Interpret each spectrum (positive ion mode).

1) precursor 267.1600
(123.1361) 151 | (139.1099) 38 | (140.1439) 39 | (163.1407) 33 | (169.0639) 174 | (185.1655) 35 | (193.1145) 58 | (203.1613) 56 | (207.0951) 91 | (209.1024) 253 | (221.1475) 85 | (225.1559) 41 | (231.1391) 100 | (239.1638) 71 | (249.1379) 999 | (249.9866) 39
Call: Ion formula C15H23O4+; adduct and structure open. This scan alone may not settle the call. Much of the strong signal is not assigned to this ion. Observed at 5.7 min.

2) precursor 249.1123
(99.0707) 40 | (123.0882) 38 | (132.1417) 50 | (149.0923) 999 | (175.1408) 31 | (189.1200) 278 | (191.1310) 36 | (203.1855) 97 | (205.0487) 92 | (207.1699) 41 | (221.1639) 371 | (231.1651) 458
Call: Ion formula C14H17O4+; adduct and structure open. This scan alone may not settle the call. Much of the strong signal is not assigned to this ion. Observed at 6.0 min.

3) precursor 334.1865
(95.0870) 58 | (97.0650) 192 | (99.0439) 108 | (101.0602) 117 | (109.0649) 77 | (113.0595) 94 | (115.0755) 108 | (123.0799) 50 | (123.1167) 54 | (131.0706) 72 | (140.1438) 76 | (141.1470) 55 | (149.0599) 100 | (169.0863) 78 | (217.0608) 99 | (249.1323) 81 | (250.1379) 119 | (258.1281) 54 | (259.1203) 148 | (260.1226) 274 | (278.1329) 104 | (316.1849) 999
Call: By mass alone: 140.1438 C9H18N+, 131.0706 C6H11O3+, 123.1167 C9H15+, 115.0755 C6H11O2+, 109.0649 C7H9O+, 101.0602 C5H9O2+, 97.0650 C6H9O+. Observed at 5.5 min.

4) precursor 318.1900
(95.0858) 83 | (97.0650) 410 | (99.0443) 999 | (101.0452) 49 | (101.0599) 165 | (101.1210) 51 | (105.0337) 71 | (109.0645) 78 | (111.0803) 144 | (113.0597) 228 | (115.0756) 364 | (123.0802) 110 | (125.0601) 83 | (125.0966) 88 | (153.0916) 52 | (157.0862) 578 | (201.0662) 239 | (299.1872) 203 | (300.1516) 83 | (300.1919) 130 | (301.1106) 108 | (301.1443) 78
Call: Formula candidates: C15H28NO6+ (74% of fragment height). By mass alone: 157.0862 C8H13O3+, 153.0916 C9H13O2+, 125.0966 C8H13O+, 125.0601 C7H9O2+, 115.0756 C6H11O2+, 101.0599 C5H9O2+, 99.0443 C5H7O2+, 97.0650 C6H9O+, 95.0858 C7H11+. Observed at 6.1 min.

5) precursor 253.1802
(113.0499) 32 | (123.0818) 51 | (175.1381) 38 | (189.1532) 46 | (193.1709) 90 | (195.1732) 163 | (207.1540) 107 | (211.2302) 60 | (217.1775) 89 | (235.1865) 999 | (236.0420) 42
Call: Ion formula C15H25O3+; adduct and structure open. This scan alone may not settle the call. Much of the strong signal is not assigned to this ion. Observed at 5.6 min.

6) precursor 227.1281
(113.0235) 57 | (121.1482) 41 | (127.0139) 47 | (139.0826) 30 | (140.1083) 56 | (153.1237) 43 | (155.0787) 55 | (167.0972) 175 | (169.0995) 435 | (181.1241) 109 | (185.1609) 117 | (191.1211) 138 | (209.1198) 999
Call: Ion formula C12H19O4+; adduct and structure open. This scan alone may not settle the call. Observed at 5.0 min.

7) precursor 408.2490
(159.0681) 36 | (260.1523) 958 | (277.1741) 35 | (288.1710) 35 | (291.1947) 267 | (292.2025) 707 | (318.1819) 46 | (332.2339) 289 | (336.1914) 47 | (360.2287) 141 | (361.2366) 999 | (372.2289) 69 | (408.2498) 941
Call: Formula candidates: C21H34N3O5+ (95% of fragment height). The first would be C21H33N3O5 as [M+H]+. Assuming C21H34N3O5+: main product ions: 372.2289 C21H30N3O3+, 360.2287 C20H30N3O3+, 336.1914 C17H26N3O4+, 332.2339 C19H30N3O2+, 318.1819 C17H24N3O3+, 292.2025 C16H26N3O2+. Observed at 6.6 min.

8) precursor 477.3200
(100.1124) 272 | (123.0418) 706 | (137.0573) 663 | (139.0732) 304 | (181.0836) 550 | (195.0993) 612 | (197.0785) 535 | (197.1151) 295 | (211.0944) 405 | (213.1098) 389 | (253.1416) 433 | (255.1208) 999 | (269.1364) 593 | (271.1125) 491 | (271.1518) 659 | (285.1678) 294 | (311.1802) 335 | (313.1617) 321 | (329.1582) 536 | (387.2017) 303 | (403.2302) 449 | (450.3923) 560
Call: By mass alone: 100.1124 C6H14N+. Observed at 5.6 min.

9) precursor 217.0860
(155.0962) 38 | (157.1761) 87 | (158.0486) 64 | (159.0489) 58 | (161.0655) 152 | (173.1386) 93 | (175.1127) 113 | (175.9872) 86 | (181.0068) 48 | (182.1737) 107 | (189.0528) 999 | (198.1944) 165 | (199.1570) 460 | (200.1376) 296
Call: Ion formula C13H13O3+; adduct and structure open. This scan alone may not settle the call. Much of the strong signal is not assigned to this ion. Observed at 6.0 min.

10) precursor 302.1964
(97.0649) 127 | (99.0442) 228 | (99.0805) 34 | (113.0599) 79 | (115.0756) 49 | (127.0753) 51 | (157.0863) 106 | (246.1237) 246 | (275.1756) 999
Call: By mass alone: 157.0863 C8H13O3+, 113.0599 C6H9O2+, 99.0442 C5H7O2+, 97.0649 C6H9O+. Observed at 5.9 min.

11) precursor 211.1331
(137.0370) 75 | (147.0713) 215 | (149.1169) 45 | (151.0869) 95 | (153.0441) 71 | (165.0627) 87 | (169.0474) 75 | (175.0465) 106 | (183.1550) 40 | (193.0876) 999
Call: Ion formula C12H19O3+; adduct and structure open. This scan alone may not settle the call. Much of the strong signal is not assigned to this ion. Observed at 5.5 min.

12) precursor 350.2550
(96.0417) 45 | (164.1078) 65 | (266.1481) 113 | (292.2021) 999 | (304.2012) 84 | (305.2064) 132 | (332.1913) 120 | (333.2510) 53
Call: Unassigned. Observed at 5.7 min.

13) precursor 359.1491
(91.0544) 999 "C7H7+" | (105.0337) 115 "C7H5O+"
Call: Tentative composition C20H23O6+. Observed at 6.8 min.

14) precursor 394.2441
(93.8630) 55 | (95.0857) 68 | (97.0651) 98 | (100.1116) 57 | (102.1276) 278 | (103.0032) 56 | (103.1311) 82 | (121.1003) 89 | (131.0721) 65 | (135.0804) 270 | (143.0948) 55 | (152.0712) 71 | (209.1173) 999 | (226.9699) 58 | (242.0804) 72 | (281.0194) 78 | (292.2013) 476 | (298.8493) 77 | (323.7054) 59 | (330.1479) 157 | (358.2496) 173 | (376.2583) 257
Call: By mass alone: 152.0712 C8H10NO2+, 103.0032 C3H3O4+, 102.1276 C6H16N+, 100.1116 C6H14N+, 97.0651 C6H9O+, 95.0857 C7H11+. Observed at 5.4 min.

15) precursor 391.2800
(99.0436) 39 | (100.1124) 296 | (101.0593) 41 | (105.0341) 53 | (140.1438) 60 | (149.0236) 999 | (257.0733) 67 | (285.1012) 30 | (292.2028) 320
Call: By mass alone: 140.1438 C9H18N+, 100.1124 C6H14N+. Observed at 5.8 min.

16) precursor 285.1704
(111.1137) 44 | (123.0583) 115 | (125.1244) 35 | (137.1153) 40 | (155.1404) 37 | (167.1869) 67 | (183.1450) 45 | (197.1660) 104 | (201.1702) 43 | (211.1031) 90 | (221.2172) 36 | (225.1805) 110 | (227.2536) 90 | (229.2504) 37 | (239.2367) 143 | (241.2269) 84 | (243.1865) 60 | (249.2080) 78 | (253.2438) 37 | (257.2616) 62 | (267.1599) 999 "C15H23O4+ (loss of H2O)" | (268.1286) 131
Call: [M+H]+ of C15H24O5; best candidate, uncertain: Dihydroartemisinin, CC1CCC2C(C)C(O)OC3OC4(C)CCC1C32OO4. Observed at 5.2 min.

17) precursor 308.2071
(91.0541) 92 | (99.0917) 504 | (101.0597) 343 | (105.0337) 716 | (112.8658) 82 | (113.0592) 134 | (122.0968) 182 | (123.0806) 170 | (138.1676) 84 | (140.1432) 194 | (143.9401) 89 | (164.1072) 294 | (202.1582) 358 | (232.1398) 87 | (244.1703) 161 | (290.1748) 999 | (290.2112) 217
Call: By mass alone: 140.1432 C9H18N+, 101.0597 C5H9O2+, 99.0917 C5H11N2+, 91.0541 C7H7+. Observed at 5.7 min.

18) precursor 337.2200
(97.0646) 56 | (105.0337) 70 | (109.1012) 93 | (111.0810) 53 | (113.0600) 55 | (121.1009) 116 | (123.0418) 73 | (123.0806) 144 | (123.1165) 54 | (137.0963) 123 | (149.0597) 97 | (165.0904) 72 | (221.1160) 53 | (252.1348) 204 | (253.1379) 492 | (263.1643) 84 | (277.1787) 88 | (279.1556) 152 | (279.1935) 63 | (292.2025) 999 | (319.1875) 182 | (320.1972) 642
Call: By mass alone: 137.0963 C9H13O+, 123.1165 C9H15+, 123.0806 C8H11O+, 121.1009 C9H13+, 113.0600 C6H9O2+, 111.0810 C7H11O+, 109.1012 C8H13+. Observed at 6.2 min.

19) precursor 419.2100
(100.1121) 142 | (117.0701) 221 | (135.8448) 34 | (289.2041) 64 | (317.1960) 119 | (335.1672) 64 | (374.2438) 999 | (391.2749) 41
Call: By mass alone: 117.0701 C9H9+, 100.1121 C6H14N+. Observed at 6.5 min.

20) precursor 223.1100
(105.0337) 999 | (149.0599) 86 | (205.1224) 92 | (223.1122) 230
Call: Formula candidates: C9H20O4P+ (52% of fragment height). The first would be C9H19O4P as [M+H]+. Observed at 6.7 min.

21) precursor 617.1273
(117.0543) 32 | (133.0863) 34 | (193.0498) 405 "C10H9O4+" | (195.1001) 37 | (215.0316) 954 "C10H8NaO4+" | (237.0760) 886 "C12H13O5+" | (253.1417) 50 | (385.0911) 112 | (429.1184) 306 "C22H21O9+ (loss of C8H5NaO4)" | (617.1269) 999 "precursor"
Call: [M+Na]+ of C30H26O13; best candidate, uncertain: O=C(O)c1ccc(C(=O)OCCOC(=O)c2ccc(C(=O)OCCOC(=O)c3ccc(C(=O)OCCO)cc3)cc2)cc1. Likely class: Carboxylic acids and derivatives. Observed at 5.4 min.
Chance of each structure for C30H26O13 [M+Na]+: O=C(O)c1ccc(C(=O)OCCOC(=O)c2ccc(C(=O)OCCOC(=O)c3ccc(C(=O)OCCO)cc3)cc2)cc1: 0.67; other: 0.33

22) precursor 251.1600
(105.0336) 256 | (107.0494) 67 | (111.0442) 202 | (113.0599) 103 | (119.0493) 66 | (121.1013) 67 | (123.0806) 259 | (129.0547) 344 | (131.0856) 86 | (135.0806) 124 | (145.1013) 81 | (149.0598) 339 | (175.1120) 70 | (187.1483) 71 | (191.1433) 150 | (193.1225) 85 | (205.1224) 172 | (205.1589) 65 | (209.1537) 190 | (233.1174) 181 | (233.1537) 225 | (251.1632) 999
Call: By mass alone: 129.0547 C6H9O3+, 113.0599 C6H9O2+. Observed at 5.8 min.

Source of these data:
Species: Homo sapiens
Acquired on: LTQ Orbitrap Velos
Preparation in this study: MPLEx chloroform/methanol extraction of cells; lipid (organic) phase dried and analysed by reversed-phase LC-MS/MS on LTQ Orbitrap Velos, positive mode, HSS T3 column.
Sample metadata: method: lipidomics, positive mode, LC-MS/MS, LTQ Orbitrap Velos; treatment: mock infection; material: primary human airway epithelial cells; extract: MPLEx chloroform/methanol, lipid phase; time: 36 h
Data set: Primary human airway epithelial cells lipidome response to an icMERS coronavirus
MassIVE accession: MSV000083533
